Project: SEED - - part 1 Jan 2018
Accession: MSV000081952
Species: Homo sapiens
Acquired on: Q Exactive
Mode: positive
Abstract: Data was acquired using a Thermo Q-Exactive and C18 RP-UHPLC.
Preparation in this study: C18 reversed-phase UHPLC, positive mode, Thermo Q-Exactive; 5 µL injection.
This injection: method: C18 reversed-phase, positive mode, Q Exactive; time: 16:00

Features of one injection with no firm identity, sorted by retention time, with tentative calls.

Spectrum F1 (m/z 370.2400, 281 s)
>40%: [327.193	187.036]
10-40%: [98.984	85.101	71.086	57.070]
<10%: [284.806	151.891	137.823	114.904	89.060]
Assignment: Fragments with one fitting formula: 89.060 C4H9O2+, 85.101 C6H13+, 71.086 C5H11+, 57.070 C4H9+.

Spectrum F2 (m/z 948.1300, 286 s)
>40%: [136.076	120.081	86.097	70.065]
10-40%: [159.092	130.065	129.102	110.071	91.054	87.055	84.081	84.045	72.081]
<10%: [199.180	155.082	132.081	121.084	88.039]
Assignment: Fragments with one fitting formula: 159.092 C10H11N2+, 136.076 C8H10NO+, 132.081 C9H10N+, 130.065 C9H8N+, 129.102 C6H13N2O+, 120.081 C8H10N+, 110.071 C5H8N3+, 91.054 C7H7+, 88.039 C3H6NO2+, 87.055 C3H7N2O+, 86.097 C5H12N+, 84.081 C5H10N+, 84.045 C4H6NO+, 72.081 C4H10N+, 70.065 C4H8N+. Commonly read as 159.092 (tryptophan immonium), 136.076 (tyrosine immonium), 120.081 (phenylalanine immonium), though other structures fit.

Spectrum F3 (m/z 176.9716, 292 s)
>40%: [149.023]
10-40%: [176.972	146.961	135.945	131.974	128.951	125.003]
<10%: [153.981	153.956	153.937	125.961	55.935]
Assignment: Reads as inorganic or metal-containing ion. A better scan would help confirm this. Estimated probability 0.78.

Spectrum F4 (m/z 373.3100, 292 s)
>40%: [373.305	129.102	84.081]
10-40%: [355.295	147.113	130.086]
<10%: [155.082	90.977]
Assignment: Fragments with one fitting formula: 155.082 C7H11N2O2+, 147.113 C6H15N2O2+, 130.086 C6H12NO2+, 129.102 C6H13N2O+, 84.081 C5H10N+. Commonly read as 84.081 (lysine or pipecolate immonium), though other structures fit.

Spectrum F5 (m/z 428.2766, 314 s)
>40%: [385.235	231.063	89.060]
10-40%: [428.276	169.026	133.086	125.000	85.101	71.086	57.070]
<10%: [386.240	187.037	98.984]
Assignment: Ranked ion formulas (unconfirmed): C19H43NO7P+ (89% of fragment height). If right, neutral C19H42NO7P, [M+H]+. Assuming C19H43NO7P+: main product ions: 385.235 C17H38O7P+, 231.063 C6H16O7P+, 187.037 C4H12O6P+, 169.026 C4H10O5P+, 133.086 C6H13O3+, 125.000 C2H6O4P+, 98.984 H4O4P+, 89.060 C4H9O2+, 85.101 C6H13+, 71.086 C5H11+, 57.070 C4H9+.

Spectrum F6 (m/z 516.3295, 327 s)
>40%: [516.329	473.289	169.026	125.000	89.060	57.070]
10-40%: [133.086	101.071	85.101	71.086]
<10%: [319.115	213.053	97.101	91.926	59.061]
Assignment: Fragments with one fitting formula: 133.086 C6H13O3+, 101.071 C4H9N2O+, 89.060 C4H9O2+, 85.101 C6H13+, 71.086 C5H11+, 57.070 C4H9+. Commonly read as 133.086 (polyethylene glycol unit), 89.060 (polyethylene glycol unit), though other structures fit. Ranked ion formulas (unconfirmed): C28H47NNaO6+ (87% of fragment height).

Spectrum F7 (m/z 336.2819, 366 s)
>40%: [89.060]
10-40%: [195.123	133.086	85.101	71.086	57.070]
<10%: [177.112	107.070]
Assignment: Fragments with one fitting formula: 133.086 C6H13O3+, 107.070 C4H11O3+, 89.060 C4H9O2+, 85.101 C6H13+, 71.086 C5H11+, 57.070 C4H9+. Commonly read as 133.086 (polyethylene glycol unit), 89.060 (polyethylene glycol unit), though other structures fit.

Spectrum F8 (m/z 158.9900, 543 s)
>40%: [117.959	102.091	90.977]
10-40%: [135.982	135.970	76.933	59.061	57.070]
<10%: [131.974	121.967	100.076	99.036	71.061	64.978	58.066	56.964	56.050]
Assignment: No annotation.
